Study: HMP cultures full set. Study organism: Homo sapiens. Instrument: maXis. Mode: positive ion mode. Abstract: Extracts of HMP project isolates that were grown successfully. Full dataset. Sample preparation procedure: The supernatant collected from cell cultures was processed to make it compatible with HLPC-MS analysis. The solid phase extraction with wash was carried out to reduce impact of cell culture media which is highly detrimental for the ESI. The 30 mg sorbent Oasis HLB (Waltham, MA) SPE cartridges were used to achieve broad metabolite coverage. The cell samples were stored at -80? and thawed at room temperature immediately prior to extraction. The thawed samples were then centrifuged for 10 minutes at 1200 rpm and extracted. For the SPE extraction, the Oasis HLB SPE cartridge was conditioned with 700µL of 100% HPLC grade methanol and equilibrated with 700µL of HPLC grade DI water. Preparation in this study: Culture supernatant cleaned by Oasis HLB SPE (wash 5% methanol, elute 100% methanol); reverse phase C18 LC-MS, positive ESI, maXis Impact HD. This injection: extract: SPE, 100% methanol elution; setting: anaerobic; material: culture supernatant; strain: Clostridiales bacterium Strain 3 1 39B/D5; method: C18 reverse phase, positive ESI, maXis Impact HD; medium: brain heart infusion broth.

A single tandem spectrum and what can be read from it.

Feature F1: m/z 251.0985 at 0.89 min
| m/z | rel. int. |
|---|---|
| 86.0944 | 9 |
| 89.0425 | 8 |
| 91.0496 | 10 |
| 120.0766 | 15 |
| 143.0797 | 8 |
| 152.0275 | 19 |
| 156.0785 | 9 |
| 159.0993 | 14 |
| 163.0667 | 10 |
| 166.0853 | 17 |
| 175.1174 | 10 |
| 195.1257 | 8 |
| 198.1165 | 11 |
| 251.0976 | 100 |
Best ion formula, uncertain: C10H16N2NaO4+. Another ion of the same compound would help confirm this.
